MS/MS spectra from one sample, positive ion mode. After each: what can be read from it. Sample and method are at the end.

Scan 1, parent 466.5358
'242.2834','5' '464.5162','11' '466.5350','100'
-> Ion formula C32H68N+; adduct and structure open. Elutes at 681 s.

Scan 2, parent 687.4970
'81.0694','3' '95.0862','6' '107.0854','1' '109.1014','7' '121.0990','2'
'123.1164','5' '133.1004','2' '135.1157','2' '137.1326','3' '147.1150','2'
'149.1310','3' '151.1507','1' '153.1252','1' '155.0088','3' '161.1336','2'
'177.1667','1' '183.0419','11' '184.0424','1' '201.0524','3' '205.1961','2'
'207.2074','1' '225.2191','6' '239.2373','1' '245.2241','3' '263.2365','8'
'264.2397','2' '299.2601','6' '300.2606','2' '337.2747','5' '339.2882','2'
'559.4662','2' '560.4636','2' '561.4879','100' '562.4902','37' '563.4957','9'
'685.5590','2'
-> Assigned ions: 561.4879 C36H65O4+, 183.0419 C5H12O5P+. [M+H]+ of C38H71O8P; probably CCCCCC=CCC=CCCCCCCCC(=O)OC(COC(=O)CCCCCCCCCCCCCC)COP(=O)(O)OCC or a near isomer. Likely class: Glycerophospholipids. Estimated probability 0.76. Elutes at 656 s.
Candidates for C38H71O8P [M+H]+, with the chance of each: 0.76 CCCCCC=CCC=CCCCCCCCC(=O)OC(COC(=O)CCCCCCCCCCCCCC)COP(=O)(O)OCC | 0.03 CCCC=CCCCCCCCC(=O)OCC(COP(=O)(O)OCC)OC(=O)CCCCCCCCCC=CCCCCCCCC | 0.21 not listed

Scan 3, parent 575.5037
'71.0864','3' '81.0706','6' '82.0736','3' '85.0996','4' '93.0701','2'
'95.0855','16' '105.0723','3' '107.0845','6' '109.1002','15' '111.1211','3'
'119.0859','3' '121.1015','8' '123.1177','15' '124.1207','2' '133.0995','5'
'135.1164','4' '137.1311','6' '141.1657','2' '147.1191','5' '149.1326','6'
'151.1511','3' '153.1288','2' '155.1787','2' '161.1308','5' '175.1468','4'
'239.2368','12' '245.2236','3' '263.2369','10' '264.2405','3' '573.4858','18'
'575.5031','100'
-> Best ion formula, uncertain: C37H67O4+. Estimated probability 0.56. Elutes at 702 s.

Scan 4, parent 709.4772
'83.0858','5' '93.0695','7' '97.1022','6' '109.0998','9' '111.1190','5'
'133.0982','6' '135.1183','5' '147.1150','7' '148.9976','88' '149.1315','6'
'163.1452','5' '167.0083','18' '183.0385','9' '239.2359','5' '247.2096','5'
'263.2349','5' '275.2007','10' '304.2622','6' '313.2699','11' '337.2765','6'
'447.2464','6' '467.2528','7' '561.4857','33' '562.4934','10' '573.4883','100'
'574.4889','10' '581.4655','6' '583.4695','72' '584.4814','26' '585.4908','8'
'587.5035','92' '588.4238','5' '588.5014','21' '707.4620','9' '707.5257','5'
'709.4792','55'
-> [M+Na]+ of C38H71O8P; probably CCCCCC=CCC=CCCCCCCCC(=O)OC(COC(=O)CCCCCCCCCCCCCC)COP(=O)(O)OCC or a near isomer. Likely class: Glycerophospholipids. This ion alone may not settle the call. Estimated probability 0.74. Elutes at 657 s.

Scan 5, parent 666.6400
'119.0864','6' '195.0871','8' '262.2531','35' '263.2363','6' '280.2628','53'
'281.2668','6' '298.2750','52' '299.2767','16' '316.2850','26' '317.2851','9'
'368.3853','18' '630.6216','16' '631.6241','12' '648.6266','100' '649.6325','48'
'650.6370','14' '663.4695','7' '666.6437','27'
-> A weak lead: Cer 42:1;O3, C42H83NO4, [M+H]+. Estimated probability 0.53. Elutes at 690 s.

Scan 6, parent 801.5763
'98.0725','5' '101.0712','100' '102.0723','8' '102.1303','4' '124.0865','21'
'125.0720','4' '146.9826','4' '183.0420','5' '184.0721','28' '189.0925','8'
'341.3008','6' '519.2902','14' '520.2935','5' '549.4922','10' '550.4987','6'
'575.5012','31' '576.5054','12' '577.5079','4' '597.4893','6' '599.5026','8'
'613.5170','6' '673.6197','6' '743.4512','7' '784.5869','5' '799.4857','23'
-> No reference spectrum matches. No confident formula. Fragments with one fitting formula: 124.0865 C6H10N3+, 101.0712 C4H9N2O+. Elutes at 678 s.

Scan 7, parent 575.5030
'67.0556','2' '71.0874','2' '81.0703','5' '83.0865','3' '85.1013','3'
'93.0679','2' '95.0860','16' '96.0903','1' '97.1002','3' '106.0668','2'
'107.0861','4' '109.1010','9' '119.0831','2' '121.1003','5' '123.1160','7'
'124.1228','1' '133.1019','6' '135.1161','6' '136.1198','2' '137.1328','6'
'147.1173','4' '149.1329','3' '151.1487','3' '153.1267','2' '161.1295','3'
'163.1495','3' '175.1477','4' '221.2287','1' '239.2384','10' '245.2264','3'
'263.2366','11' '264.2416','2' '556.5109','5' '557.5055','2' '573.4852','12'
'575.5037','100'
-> Assigned ions: 263.2366 C18H31O+, 123.1160 C9H15+, 109.1010 C8H13+, 95.0860 C7H11+. Best ion formula, uncertain: C37H67O4+. Estimated probability 0.56. Elutes at 671 s.

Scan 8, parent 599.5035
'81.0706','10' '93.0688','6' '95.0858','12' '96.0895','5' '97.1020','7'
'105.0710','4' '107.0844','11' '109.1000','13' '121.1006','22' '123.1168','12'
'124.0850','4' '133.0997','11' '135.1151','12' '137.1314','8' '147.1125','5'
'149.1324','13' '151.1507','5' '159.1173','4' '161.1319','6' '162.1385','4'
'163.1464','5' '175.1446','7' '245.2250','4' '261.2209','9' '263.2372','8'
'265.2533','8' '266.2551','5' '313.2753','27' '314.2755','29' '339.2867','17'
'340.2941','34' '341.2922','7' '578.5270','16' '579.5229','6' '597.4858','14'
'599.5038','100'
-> Best ion formula, uncertain: C39H67O4+. Elutes at 661 s.

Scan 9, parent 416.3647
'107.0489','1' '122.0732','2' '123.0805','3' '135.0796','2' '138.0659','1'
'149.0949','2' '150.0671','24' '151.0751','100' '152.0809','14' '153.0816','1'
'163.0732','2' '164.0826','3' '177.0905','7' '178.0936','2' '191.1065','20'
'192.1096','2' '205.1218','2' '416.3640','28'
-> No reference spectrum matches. Tentative formulas, best first: C24H51NO2P+ 0.15. Elutes at 653 s.

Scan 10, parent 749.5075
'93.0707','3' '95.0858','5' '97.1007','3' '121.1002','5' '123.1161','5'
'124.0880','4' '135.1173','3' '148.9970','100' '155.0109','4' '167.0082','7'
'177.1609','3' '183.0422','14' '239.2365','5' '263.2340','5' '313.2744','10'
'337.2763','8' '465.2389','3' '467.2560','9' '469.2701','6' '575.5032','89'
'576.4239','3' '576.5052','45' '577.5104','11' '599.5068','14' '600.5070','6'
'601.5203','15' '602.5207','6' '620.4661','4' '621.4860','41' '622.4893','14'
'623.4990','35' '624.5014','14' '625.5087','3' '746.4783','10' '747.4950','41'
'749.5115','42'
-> [M+Na]+ of C41H75O8P; probably CCCCCC=CCC=CCCCCCCCC(=O)OC(COC(=O)CCCCCCCC=CCCCCCCCC)COP(=O)(O)OCC or a near isomer. This scan alone may not settle the call. Estimated probability 0.78. Elutes at 697 s.
Candidates for C41H75O8P [M+Na]+, with the chance of each: 0.40 CCCCCC=CCC=CCCCCCCCC(=O)OC(COC(=O)CCCCCCCC=CCCCCCCCC)COP(=O)(O)OCC | 0.06 CCCCCC=CCC=CCCCCCCCCCC(=O)OC(COC(=O)CCCCCCCC=CCCCCCC)COP(=O)(O)OCC | 0.54 not listed

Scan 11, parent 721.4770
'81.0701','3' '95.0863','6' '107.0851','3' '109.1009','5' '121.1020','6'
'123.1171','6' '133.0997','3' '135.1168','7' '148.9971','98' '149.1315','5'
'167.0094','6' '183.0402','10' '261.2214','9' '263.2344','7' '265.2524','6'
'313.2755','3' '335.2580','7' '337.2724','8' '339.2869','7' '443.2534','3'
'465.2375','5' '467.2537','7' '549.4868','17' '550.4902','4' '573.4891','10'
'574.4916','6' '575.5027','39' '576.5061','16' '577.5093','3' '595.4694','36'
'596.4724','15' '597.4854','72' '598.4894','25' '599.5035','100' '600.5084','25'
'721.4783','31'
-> Best ion formula, uncertain: C39H71NaO8P+. Likely class: Glycerophospholipids. Estimated probability 0.88. Elutes at 665 s.

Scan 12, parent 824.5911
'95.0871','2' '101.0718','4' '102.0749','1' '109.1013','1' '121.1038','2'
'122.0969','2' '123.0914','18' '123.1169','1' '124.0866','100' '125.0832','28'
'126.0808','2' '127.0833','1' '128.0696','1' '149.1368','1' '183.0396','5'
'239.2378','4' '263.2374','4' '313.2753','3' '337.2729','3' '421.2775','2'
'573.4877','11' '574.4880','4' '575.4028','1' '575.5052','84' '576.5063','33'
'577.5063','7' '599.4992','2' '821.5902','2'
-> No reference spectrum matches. No confident formula. Fragments with one fitting formula: 124.0866 C6H10N3+, 123.0914 C7H11N2+. Elutes at 675 s.

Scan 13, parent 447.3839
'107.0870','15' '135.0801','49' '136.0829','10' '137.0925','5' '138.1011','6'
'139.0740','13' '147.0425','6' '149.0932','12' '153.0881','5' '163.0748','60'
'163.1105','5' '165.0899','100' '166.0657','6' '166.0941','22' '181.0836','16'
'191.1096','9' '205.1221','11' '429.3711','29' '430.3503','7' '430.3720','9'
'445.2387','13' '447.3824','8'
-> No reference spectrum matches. Tentative formulas, best first: C29H51O3+ 0.94. Fragments with one fitting formula: 135.0801 C9H11O+. Elutes at 660 s.

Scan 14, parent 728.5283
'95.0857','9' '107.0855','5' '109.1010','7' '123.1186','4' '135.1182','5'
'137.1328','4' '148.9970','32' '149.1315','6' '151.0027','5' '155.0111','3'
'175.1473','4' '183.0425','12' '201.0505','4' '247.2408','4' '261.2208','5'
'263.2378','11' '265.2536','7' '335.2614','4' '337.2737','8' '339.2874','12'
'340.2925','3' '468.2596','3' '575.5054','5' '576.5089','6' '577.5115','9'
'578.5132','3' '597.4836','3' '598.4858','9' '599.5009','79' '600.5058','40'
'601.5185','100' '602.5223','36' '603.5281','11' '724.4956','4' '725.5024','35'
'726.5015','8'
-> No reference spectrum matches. No confident formula. Fragments with one fitting formula: 149.1315 C11H17+, 109.1010 C8H13+, 95.0857 C7H11+. Elutes at 695 s.

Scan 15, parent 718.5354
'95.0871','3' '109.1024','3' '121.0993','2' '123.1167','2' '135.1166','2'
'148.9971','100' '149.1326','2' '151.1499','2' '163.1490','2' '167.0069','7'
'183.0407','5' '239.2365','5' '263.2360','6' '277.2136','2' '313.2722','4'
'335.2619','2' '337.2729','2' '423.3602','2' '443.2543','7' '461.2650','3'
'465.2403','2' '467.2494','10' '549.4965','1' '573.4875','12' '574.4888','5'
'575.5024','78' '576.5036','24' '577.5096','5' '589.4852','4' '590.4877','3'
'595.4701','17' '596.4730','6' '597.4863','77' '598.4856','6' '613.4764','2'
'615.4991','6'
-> Ion formula C39H77NO8P+; adduct and structure open. Likely class: Glycerophospholipids. Estimated probability 0.93. Elutes at 694 s.

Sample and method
Source given for the study: food metagenome
Acquired on: maXis
Study design: Global FoodOmics survey of metabolites in many fruits and vegetables, extracted with ethanol. Each run is a different food item, with no experimental treatment groups, plus blanks and a standard mix.
Preparation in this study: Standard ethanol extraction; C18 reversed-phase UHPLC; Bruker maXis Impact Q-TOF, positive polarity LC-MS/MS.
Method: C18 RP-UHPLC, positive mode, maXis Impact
Extract: ethanol
Study: GFOP - Food - Plate12 fruit vegetable
MassIVE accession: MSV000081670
